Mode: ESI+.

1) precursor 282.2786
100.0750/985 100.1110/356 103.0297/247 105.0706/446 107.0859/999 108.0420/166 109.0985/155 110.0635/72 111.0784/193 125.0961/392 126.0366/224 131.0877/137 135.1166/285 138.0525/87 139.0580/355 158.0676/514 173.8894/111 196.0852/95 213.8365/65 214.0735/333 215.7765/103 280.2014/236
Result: C18H36NO+; most likely C18H35NO as [M+H]+. No structure assigned. Estimated probability 0.77. Retention time: 1245 s.

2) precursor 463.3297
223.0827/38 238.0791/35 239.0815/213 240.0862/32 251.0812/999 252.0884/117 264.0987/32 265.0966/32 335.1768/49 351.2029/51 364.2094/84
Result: Tentatively 1,4-bis(octylamino)anthracene-9,10-dione, CCCCCCCCNc1ccc(NCCCCCCCC)c2c1C(=O)c1ccccc1C2=O or a related isomer (C30H42N2O2, [M+H]+). Class: Anthracenes. Estimated probability 0.52. Retention time: 1485 s.
Possible structures for C30H42N2O2 [M+H]+ (probability): 1,4-bis(2-ethylhexylamino)anthracene-9,10-dione, CCCCC(CC)CNc1ccc(NCC(CC)CCCC)c2c1C(=O)c1ccccc1C2=O (30%); 1,4-bis(octylamino)anthracene-9,10-dione, CCCCCCCCNc1ccc(NCCCCCCCC)c2c1C(=O)c1ccccc1C2=O (15%); not listed (55%)

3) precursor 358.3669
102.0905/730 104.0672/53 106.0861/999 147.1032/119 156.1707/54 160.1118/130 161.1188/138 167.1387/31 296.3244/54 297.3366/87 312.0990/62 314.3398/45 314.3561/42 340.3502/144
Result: Tentative composition C22H48NO2+. Estimated probability 0.55. Retention time: 1140 s.
Possible structures for C22H44O2 [M+NH4]+ (probability): behenic-acid, CCCCCCCCCCCCCCCCCCCCCC(=O)O (30%); not listed (70%)

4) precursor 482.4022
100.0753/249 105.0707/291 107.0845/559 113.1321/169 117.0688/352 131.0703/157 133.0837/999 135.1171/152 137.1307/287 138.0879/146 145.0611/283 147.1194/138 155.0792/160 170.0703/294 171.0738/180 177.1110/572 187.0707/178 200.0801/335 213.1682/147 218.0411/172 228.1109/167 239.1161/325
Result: Tentative composition C25H56NO7+. The call may need more than this one scan. Retention time: 1207 s.

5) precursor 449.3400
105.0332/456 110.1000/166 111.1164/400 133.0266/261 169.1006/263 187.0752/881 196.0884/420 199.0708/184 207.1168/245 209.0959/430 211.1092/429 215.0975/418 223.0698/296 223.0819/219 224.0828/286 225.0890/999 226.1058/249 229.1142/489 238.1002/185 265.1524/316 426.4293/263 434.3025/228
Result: Tentative composition C31H45O2+. Class: Prenol lipids. A better scan would help confirm this. Estimated probability 0.87. Retention time: 1500 s.
Possible structures (probability): CC(=CCC1=C(C)C(=O)c2ccccc2C1=O)CCC=C(C)CCCC(C)CCCC(C)C as [M+H]+ (22%); Phytonadione epoxide, (E,2S,3R)-, CC(=CCC12OC1(C)C(=O)c1ccccc1C2=O)CCCC(C)CCCC(C)CCCC(C)C as [M+H-H2O]+ (7%); not listed (71%)

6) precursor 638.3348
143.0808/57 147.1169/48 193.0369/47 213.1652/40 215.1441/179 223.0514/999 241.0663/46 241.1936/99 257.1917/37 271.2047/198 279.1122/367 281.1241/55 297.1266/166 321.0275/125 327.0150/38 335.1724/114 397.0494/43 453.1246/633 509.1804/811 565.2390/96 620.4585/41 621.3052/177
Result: Losses from the precursor: NH3 to 621.3052. [M+NH4]+ of C33H50O7P2; best candidate, uncertain: CC(C)(C)c1ccc(OP2OCC3(CO2)COP(=O)(Oc2ccc(C(C)(C)C)cc2C(C)(C)C)OC3)c(C(C)(C)C)c1. Estimated probability 0.51. Retention time: 1342 s.
Possible structures for C33H50O7P2 [M+NH4]+ (probability): CC(C)(C)c1ccc(OP2OCC3(CO2)COP(=O)(Oc2ccc(C(C)(C)C)cc2C(C)(C)C)OC3)c(C(C)(C)C)c1 (51%); not listed (49%)

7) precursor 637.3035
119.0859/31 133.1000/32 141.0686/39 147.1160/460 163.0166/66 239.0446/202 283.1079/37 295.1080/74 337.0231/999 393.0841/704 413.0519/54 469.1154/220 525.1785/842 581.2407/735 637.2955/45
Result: Losses from the precursor: C4H8 to 581.2407. Tentative composition C33H51O8P2+. Class: Organic phosphoric acids and derivatives. Estimated probability 0.63. Retention time: 1213 s.
Possible structures for C33H50O8P2 [M+H]+ (probability): CC(C)(C)c1ccc(OP2(=O)OCC3(CO2)COP(=O)(Oc2ccc(C(C)(C)C)cc2C(C)(C)C)OC3)c(C(C)(C)C)c1 (32%); not listed (68%)

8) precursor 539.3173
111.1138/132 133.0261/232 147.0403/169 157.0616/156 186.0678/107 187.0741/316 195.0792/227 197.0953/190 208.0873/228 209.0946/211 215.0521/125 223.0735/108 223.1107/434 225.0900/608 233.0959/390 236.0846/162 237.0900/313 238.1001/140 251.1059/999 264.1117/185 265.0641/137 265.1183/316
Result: Formula candidates: C27H48NaO9+ (score 0.12, explains 96%). Retention time: 1436 s.

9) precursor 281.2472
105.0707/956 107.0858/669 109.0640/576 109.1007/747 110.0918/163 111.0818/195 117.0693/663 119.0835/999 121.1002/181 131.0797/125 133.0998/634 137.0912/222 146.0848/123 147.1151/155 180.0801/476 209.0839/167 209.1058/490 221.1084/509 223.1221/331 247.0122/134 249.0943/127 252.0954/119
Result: Tentative composition C18H33O2+. Estimated probability 0.64. Retention time: 1170 s.

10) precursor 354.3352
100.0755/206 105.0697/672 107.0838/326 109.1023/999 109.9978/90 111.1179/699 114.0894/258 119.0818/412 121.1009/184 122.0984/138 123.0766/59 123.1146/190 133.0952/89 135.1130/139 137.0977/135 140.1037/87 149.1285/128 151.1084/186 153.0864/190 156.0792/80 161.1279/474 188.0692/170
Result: Tentative composition C22H44NO2+. Estimated probability 0.71. Retention time: 1263 s.

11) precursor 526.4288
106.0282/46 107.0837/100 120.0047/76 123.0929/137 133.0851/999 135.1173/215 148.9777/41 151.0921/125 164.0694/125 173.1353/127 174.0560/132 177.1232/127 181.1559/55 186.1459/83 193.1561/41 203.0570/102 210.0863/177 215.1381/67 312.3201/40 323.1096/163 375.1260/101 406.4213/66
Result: Low-mass fragments fit 135.1173 C10H15+, 123.0929 C7H11N2+. Retention time: 1200 s.

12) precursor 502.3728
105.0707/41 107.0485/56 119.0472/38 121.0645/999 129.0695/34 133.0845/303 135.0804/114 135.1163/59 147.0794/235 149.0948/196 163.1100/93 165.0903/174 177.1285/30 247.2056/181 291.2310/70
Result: [M+NH4]+ of C27H48O7; best candidate, uncertain: CCCCCCCCCc1ccc(OCCOCCOCCOCCOCCOCCO)cc1. Class: Phenol ethers. Estimated probability 0.64. Retention time: 1117 s.
Possible structures for C27H48O7 [M+NH4]+ (probability): CCCCCCCCCc1ccc(OCCOCCOCCOCCOCCOCCO)cc1 (64%); not listed (36%)

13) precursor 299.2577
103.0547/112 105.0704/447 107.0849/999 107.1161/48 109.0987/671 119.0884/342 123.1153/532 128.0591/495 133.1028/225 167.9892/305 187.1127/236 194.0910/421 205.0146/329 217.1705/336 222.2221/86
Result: C18H35O3+; most likely C18H34O3 as [M+H]+. No structure assigned. Much of the strong signal is not assigned to this ion. Retention time: 1146 s.

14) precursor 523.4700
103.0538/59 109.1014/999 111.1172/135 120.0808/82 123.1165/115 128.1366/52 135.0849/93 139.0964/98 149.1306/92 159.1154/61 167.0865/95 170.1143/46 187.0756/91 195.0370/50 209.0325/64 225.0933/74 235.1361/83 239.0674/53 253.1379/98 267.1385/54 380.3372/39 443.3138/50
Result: Low-mass fragments fit 111.1172 C8H15+, 109.1014 C8H13+. Retention time: 1182 s.

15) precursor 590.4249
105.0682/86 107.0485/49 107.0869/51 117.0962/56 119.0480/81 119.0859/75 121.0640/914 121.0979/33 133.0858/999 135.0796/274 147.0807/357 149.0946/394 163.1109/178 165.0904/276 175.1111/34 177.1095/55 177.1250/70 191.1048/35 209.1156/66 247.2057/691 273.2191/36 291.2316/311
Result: Tentatively CCCCCCCCCc1ccc(OCCOCCOCCOCCOCCOCCOCCOCCO)cc1 or a related isomer (C31H56O9, [M+NH4]+). A better scan would help confirm this. Estimated probability 0.50. Retention time: 1108 s.
Possible structures for C31H56O9 [M+NH4]+ (probability): CCCCCCCCCc1ccc(OCCOCCOCCOCCOCCOCCOCCOCCO)cc1 (39%); CCC(C)CCC(CC)c1ccc(OCCOCCOCCOCCOCCOCCOCCOCCO)cc1 (3%); CCCCCCC(C)(C)c1ccc(OCCOCCOCCOCCOCCOCCOCCOCCO)cc1 (3%); CCCCC(CCCC)c1ccc(OCCOCCOCCOCCOCCOCCOCCOCCO)cc1 (3%); not listed (52%)

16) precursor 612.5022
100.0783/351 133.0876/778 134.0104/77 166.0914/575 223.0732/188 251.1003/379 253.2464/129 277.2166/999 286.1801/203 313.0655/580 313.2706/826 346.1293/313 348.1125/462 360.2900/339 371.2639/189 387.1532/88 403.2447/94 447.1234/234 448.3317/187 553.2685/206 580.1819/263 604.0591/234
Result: The ion is C32H70NO9+. A better scan would help confirm this. Retention time: 1420 s.

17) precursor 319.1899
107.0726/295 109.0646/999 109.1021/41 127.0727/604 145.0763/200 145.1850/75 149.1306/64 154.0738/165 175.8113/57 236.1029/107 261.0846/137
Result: Tentative composition C19H27O4+. A better scan would help confirm this. Much of the strong signal is not assigned to this ion. Retention time: 1128 s.

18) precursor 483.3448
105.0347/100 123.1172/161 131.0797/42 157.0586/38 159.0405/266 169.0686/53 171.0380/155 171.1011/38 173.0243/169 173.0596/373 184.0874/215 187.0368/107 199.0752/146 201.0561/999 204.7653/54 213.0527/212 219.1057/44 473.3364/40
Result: Low-mass fragments fit 171.0380 C6H7N2O4+, 123.1172 C9H15+. Retention time: 1376 s.

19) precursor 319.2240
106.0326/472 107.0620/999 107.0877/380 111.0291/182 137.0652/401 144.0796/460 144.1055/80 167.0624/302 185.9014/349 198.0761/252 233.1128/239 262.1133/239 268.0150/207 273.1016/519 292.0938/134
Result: The ion is C18H32NaO3+. Another ion of the same compound would help confirm this. Much of the strong signal is not assigned to this ion. Retention time: 1100 s.

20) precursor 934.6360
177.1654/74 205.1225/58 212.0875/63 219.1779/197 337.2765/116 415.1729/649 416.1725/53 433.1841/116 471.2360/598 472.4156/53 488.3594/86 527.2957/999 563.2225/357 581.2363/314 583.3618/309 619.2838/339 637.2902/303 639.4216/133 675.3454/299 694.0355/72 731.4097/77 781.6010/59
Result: [M+NH4]+ of C56H84O10; best candidate, uncertain: CC(C)(C)c1cc(CCC(=O)OCC(CO)(COC(=O)CCc2cc(C(C)(C)C)c(O)c(C(C)(C)C)c2)COC(=O)CCc2cc(C(C)(C)C)c(O)c(C(C)(C)C)c2)cc(C(C)(C)C)c1O. Estimated probability 0.67. Retention time: 1386 s.
Possible structures for C56H84O10 [M+NH4]+ (probability): CC(C)(C)c1cc(CCC(=O)OCC(CO)(COC(=O)CCc2cc(C(C)(C)C)c(O)c(C(C)(C)C)c2)COC(=O)CCc2cc(C(C)(C)C)c(O)c(C(C)(C)C)c2)cc(C(C)(C)C)c1O (67%); not listed (33%)

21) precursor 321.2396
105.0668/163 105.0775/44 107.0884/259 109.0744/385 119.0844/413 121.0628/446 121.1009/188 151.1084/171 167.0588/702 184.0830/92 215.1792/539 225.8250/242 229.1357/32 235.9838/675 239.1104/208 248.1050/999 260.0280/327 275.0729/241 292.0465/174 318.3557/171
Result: The ion is C18H34NaO3+. Another ion of the same compound would help confirm this. Much of the strong signal is not assigned to this ion. Retention time: 1149 s.

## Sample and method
Study organism: Environmental
MS platform: Agilent 6545 LC/Q-TOF
Study design: Ex vivo communities derived from human microbiome samples were incubated with a range of drugs to study microbial drug metabolism. Runs cover drug incubations in several donor communities and in GAM medium with each drug.
Medium: GAM medium
Treatment: Hydrocortisone
Dataset: Drug metabolism by the human gut microbiome
Keywords: Human microbiome, drug metabolism
